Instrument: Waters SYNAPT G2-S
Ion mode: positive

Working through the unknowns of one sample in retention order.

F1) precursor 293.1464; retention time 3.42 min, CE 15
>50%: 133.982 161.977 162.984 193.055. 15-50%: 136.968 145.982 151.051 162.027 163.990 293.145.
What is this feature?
Best ion formula, uncertain: C13H22N2NaO4+. The call may need more than this one scan. Much of the strong signal is not assigned to this ion.

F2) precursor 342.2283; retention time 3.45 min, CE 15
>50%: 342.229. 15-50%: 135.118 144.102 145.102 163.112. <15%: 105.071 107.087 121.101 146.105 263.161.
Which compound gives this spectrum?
Best ion formula, uncertain: C18H32NO5+. This scan alone may not settle the call.
Peak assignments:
- 105.071: C8H9+
- 121.101: C9H13+
- 135.118: C10H15+
- 144.102: C7H14NO2+
- 145.102: C11H13+
- 163.112: C11H15O+
- 342.229: C18H32NO5+ (precursor)

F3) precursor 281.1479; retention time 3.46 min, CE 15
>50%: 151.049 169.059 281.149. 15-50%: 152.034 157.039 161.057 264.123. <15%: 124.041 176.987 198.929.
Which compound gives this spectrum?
Mass differences fit NH3 to 264.123. Formula: undetermined. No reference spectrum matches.

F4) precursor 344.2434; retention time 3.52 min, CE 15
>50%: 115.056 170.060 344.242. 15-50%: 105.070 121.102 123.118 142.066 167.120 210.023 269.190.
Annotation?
Fragments with one fitting formula: 142.066 C10H8N+, 123.118 C9H15+, 121.102 C9H13+, 105.070 C8H9+. Formula: undetermined. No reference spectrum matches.

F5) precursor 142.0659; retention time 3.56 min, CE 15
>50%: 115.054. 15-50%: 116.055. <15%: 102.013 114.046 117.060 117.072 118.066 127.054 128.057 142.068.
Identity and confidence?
Ion formula C10H8N+; adduct and structure open. This scan alone may not settle the call.
Peak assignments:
- 115.054: C9H7+ loss of HCN

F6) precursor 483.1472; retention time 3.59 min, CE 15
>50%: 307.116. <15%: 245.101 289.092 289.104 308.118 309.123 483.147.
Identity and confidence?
Best ion formula, uncertain: C20H28NaO12+.
Peak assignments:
- 307.116: C14H20NaO6+
- 483.147: C20H28NaO12+ (precursor)

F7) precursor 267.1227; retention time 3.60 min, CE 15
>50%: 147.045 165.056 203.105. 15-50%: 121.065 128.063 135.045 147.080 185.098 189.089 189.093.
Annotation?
Ion C14H19O5+, likely [M+H]+ of C14H18O5; structure open.
Peak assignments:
- 121.065: C8H9O+
- 135.045: C8H7O2+
- 147.045: C9H7O2+
- 147.080: C10H11O+
- 165.056: C9H9O3+
- 185.098: C13H13O+ loss of CH6O4
- 203.105: C13H15O2+ loss of CH2O2 + H2O

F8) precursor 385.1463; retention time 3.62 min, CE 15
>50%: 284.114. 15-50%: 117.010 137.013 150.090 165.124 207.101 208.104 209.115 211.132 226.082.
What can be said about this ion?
Ion formula C16H26NaO9+; adduct and structure open. This scan alone may not settle the call. Much of the strong signal is not assigned to this ion.

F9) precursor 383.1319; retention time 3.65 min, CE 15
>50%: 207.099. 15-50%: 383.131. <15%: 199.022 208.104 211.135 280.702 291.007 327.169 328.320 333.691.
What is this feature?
Ion C16H24NaO9+, likely [M+Na]+ of C16H24O9; structure open. This scan alone may not settle the call.
Peak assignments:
- 199.022: C6H8NaO6+
- 207.099: C10H16NaO3+
- 211.135: C12H19O3+
- 383.131: C16H24NaO9+ (precursor)

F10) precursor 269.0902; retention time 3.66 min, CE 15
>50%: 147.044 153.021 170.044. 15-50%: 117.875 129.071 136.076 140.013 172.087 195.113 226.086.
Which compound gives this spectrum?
Mass differences fit HNCO to 226.086. Fragments with one fitting formula: 129.071 C10H9+. Formula: undetermined. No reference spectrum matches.

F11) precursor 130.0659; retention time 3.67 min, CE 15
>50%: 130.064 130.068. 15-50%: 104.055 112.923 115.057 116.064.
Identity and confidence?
Ion formula C9H8N+; adduct and structure open. This scan alone may not settle the call.

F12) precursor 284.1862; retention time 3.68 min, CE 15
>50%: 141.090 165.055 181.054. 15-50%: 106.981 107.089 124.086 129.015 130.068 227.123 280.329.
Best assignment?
Best ion formula, uncertain: C15H26NO4+. This scan alone may not settle the call. Much of the strong signal is not assigned to this ion.

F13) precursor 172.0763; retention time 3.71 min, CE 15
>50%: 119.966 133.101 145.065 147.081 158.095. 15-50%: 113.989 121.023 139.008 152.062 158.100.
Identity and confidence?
Ion formula C11H10NO+; adduct and structure open. This scan alone may not settle the call. Much of the strong signal is not assigned to this ion.

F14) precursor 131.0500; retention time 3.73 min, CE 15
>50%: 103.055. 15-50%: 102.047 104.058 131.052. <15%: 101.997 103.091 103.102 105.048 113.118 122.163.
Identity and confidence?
Ion formula C9H7O+; adduct and structure open. This scan alone may not settle the call.
Peak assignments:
- 103.055: C8H7+ loss of CO
Possible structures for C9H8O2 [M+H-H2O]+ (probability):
- Cinnamic acid, O=C(O)C=Cc1ccccc1: 30%
- other: 70%

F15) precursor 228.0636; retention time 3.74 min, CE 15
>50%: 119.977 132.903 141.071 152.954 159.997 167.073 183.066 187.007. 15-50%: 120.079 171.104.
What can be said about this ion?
Formula: undetermined. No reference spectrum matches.

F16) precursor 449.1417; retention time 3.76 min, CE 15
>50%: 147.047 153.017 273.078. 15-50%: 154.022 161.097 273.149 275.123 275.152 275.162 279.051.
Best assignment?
Best ion formula, uncertain: C20H26NaO10+. This scan alone may not settle the call.

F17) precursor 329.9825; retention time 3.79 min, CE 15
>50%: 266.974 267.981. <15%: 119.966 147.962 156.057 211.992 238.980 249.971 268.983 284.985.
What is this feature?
Likely inorganic or metal-containing ion.

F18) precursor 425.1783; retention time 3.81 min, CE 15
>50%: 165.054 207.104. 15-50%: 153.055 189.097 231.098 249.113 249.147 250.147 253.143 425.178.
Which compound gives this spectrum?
Best ion formula, uncertain: C21H29O9+. The call may need more than this one scan.

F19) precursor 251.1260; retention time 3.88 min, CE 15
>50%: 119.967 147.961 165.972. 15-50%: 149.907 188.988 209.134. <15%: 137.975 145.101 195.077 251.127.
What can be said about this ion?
Fragments with one fitting formula: 145.101 C11H13+. Formula: undetermined. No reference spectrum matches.

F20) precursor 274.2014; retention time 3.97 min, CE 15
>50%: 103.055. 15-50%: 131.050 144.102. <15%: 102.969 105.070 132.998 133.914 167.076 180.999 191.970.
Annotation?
Formula: undetermined. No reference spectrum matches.

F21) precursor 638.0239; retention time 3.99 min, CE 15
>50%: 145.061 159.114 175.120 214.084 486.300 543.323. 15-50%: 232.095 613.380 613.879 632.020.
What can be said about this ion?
Formula: undetermined. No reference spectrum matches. The spectrum may be mixed.

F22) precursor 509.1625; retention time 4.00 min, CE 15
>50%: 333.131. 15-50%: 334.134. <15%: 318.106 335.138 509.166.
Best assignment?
Best ion formula, uncertain: C22H30NaO12+.
Peak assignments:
- 333.131: C16H22NaO6+
- 509.166: C22H30NaO12+ (precursor)

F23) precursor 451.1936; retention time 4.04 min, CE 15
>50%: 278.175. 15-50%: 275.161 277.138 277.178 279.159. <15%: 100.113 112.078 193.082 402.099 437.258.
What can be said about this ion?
Mass differences fit C6H8O6 to 275.161. Fragments with one fitting formula: 100.113 C6H14N+. Formula: undetermined. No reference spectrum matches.

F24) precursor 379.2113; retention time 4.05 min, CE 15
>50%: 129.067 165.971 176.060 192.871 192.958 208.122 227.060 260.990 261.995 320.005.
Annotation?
Best ion formula, uncertain: C21H31O6+. This scan alone may not settle the call. Much of the strong signal is not assigned to this ion.

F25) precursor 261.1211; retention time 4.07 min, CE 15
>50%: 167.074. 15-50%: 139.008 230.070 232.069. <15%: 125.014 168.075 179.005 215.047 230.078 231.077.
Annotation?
Ion C12H18N2NaO3+, likely [M+Na]+ of C12H18N2O3; structure open. Class: Carboxylic acids and derivatives. Another ion of the same compound would help confirm this.
Peak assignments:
- 230.078: C11H13NNaO3+ loss of CH5N

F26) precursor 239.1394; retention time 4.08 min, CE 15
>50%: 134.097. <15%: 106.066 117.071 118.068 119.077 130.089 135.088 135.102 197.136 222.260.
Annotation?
Ion C12H19N2O3+, likely [M+H]+ of C12H18N2O3; structure open. This scan alone may not settle the call.
Peak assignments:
- 106.066: C7H8N+
- 134.097: C9H12N+

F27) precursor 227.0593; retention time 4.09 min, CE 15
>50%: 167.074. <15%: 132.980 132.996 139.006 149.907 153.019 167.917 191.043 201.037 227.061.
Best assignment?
Best ion formula, uncertain: C8H11N4O2S+. This scan alone may not settle the call. Much of the strong signal is not assigned to this ion.

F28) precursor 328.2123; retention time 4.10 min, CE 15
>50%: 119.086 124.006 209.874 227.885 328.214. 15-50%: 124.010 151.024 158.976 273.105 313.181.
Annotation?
Fragments with one fitting formula: 119.086 C9H11+. Formula: undetermined. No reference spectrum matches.

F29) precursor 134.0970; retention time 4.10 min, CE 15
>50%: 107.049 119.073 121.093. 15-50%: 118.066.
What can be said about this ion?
Ion formula C9H12N+; adduct and structure open.
Peak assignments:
- 118.066: C8H8N+ loss of CH4
Possible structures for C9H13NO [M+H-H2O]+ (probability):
- Halostachine, CNCC(O)c1ccccc1: 30%
- Benzenemethanol, 4-(dimethylamino)-, CN(C)c1ccc(CO)cc1: 5%
- other: 65%

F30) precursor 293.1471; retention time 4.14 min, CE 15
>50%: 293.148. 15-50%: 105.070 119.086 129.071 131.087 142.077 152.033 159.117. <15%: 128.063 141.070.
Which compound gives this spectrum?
Ion C13H22N2NaO4+, likely [M+Na]+ of C13H22N2O4; structure open. Another ion of the same compound would help confirm this.
Peak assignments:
- 105.070: C8H9+
- 119.086: C9H11+
- 129.071: C10H9+
- 131.087: C10H11+
- 141.070: C11H9+
- 159.117: C12H15+
- 293.148: C13H22N2NaO4+ (precursor)
